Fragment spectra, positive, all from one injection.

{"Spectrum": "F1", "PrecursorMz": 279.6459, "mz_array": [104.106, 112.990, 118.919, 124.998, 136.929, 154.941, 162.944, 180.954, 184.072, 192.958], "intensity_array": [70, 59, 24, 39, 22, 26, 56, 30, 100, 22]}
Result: No annotation. RT 6.3 min.

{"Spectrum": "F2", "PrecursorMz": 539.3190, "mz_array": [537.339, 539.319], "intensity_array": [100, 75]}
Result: Best ion formula, uncertain: C27H48NaO9+. Another ion of the same compound would help confirm this. RT 6.6 min.

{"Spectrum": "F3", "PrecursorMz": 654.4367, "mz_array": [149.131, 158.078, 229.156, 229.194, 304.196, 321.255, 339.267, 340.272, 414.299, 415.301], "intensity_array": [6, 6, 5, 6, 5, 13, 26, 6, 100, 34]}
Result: By mass alone: 149.131 C11H17+. Ranked ion formulas (unconfirmed): C39H60NO7+ 0.15. RT 6.9 min.

{"Spectrum": "F4", "PrecursorMz": 434.2928, "mz_array": [107.083, 147.114, 159.114, 173.129, 179.037, 253.194, 254.197, 271.204, 272.206, 289.213], "intensity_array": [6, 12, 5, 6, 7, 52, 10, 100, 28, 7], "annotation": ["", "C11H15+", "C12H15+", "", "C6H11O4S+", "", "", "", "", "C19H29O2+"]}
Result: Best ion formula, uncertain: C22H44NO5S+. Class: Carboxylic acids and derivatives. A better scan would help confirm this. Confidence 0.88. RT 6.9 min.

{"Spectrum": "F5", "PrecursorMz": 445.3299, "mz_array": [109.099, 121.100, 135.114, 149.130, 161.131, 163.146, 243.209, 247.168, 357.278, 358.280], "intensity_array": [17, 20, 23, 21, 18, 16, 15, 17, 100, 32], "annotation": ["C8H13+", "C9H13+", "", "C11H17+", "C12H17+", "C12H19+", "C18H27+", "C16H23O2+", "C24H37O2+ loss of C4H8O2", ""]}
Result: [M+H-H2O]+ of C28H46O5; best candidate, uncertain: CC(CCC(=O)OCC=CCO)C1CCC2C3CCC4CC(O)CCC4(C)C3CC(O)C12C. Class: Steroids and steroid derivatives. Confidence 0.58. RT 7.3 min.
Candidates for C28H46O5 [M+H-H2O]+, with the chance of each: CC(CCC(=O)OCC=CCO)C1CCC2C3CCC4CC(O)CCC4(C)C3CC(O)C12C 0.58 | CC(CCC(=O)OCC=CCO)C1CCC2C3C(O)CC4CC(O)CCC4(C)C3CCC12C 0.16 | other 0.26

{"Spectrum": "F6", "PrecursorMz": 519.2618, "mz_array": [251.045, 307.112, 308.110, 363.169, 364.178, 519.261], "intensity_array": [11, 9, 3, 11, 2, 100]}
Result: Best ion formula, uncertain: C32H36N2NaO3+. Another ion of the same compound would help confirm this. Confidence 0.76. RT 7.8 min.

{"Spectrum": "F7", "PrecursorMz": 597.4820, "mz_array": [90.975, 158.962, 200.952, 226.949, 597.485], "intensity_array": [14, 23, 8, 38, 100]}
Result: Best ion formula, uncertain: C37H66NaO4+. Another ion of the same compound would help confirm this. RT 11.3 min.

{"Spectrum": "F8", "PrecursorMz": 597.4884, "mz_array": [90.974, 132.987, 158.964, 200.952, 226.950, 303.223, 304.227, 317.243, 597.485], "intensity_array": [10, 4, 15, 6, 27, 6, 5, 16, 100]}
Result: Best ion formula, uncertain: C37H66NaO4+. Another ion of the same compound would help confirm this. RT 11.3 min.

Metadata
Source: Homo sapiens
Instrument: maXis
Preparation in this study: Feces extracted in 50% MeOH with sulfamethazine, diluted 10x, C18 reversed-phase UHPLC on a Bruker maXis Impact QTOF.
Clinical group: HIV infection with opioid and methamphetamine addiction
Method: C18 RP-UHPLC, Bruker maXis Impact
Extract: 50% methanol
Treatment: no buffer
Material: feces
Study: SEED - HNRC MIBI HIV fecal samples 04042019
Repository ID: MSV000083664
